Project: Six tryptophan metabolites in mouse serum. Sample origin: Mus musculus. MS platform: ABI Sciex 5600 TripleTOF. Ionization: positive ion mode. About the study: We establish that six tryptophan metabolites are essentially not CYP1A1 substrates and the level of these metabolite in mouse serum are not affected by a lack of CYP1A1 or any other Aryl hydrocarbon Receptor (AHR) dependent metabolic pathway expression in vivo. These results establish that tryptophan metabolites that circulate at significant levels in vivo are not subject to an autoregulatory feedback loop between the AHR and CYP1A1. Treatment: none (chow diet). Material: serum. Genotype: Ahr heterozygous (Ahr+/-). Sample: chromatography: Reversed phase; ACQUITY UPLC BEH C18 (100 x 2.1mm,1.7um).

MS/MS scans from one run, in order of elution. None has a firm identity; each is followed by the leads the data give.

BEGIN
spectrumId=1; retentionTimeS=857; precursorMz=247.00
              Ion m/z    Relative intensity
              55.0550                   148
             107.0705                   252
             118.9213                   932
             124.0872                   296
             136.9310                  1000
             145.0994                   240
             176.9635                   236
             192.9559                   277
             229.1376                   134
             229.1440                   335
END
Likely inorganic or metal-containing ion.

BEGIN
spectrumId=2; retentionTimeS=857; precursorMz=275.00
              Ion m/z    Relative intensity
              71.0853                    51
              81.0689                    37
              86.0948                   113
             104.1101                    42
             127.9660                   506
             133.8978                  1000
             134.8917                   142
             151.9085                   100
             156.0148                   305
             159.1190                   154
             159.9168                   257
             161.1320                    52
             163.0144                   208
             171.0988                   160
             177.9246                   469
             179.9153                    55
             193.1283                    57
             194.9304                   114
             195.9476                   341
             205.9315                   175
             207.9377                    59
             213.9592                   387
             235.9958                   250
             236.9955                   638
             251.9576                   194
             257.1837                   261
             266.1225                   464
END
Likely inorganic or metal-containing ion. This scan alone may not settle the call.

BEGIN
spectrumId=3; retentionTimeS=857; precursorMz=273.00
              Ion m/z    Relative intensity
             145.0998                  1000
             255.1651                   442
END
Likely inorganic or metal-containing ion. This scan alone may not settle the call.

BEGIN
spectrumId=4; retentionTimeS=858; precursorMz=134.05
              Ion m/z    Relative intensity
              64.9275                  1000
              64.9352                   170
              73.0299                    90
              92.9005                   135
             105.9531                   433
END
Likely inorganic or metal-containing ion.

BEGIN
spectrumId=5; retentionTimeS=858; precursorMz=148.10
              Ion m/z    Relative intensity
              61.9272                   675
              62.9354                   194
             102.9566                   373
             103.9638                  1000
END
Likely inorganic or metal-containing ion. This scan alone may not settle the call.

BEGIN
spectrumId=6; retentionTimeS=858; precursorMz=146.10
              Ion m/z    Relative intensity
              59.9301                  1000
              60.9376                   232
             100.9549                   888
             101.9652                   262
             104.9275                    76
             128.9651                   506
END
Likely inorganic or metal-containing ion.

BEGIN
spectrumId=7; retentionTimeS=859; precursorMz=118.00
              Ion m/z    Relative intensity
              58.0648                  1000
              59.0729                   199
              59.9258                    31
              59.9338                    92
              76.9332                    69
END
Likely inorganic or metal-containing ion. This scan alone may not settle the call.

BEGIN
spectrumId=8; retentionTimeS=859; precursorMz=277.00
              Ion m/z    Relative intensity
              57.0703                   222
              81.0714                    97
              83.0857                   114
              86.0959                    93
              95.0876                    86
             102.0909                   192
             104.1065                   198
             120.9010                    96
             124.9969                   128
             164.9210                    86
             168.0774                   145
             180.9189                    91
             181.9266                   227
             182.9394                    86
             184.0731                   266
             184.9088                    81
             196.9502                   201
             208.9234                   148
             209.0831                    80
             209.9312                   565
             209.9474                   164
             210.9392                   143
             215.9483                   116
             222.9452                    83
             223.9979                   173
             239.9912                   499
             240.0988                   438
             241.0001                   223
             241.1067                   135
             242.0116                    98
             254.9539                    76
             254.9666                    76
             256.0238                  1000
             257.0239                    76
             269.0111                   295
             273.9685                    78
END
Small ions: 57.0703 C4H9+.

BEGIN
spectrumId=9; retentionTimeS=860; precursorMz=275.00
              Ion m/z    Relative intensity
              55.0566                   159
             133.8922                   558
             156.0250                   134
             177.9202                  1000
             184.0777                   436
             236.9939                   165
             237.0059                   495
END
Likely inorganic or metal-containing ion. This scan alone may not settle the call.

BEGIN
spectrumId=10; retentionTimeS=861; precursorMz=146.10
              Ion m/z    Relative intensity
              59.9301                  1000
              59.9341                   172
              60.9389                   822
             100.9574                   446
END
Likely inorganic or metal-containing ion. This scan alone may not settle the call.

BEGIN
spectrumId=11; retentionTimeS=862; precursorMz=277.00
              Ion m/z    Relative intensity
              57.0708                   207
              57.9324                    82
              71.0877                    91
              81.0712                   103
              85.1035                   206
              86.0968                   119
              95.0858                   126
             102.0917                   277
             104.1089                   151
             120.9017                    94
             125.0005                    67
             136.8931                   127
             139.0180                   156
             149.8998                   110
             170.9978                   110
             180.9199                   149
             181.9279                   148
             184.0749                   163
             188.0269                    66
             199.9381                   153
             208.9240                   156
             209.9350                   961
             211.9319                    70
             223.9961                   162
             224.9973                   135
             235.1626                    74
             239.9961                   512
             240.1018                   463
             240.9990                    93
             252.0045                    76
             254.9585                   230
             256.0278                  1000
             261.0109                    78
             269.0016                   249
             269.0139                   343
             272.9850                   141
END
No confident match or formula.

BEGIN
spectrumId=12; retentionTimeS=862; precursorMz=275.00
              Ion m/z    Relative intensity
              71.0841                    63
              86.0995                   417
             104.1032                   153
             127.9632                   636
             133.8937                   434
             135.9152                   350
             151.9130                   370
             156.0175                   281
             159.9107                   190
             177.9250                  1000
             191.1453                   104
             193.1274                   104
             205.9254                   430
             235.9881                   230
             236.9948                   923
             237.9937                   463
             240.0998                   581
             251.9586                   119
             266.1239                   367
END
Likely inorganic or metal-containing ion. This scan alone may not settle the call.

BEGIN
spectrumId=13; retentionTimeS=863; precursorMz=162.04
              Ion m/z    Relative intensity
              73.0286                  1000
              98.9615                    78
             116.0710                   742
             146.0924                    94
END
Small ions: 73.0286 C3H5O2+.

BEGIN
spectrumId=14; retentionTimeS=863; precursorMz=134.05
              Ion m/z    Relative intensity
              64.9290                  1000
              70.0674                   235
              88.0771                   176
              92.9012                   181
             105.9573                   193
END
Likely inorganic or metal-containing ion. This scan alone may not settle the call.

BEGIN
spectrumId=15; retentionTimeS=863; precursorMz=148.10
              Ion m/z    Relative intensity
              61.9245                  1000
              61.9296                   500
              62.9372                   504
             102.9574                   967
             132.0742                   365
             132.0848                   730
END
Likely inorganic or metal-containing ion. This scan alone may not settle the call.

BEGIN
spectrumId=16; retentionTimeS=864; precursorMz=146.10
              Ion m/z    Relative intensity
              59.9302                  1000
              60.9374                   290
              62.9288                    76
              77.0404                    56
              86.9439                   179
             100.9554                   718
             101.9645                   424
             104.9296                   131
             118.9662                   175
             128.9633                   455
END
Likely inorganic or metal-containing ion.
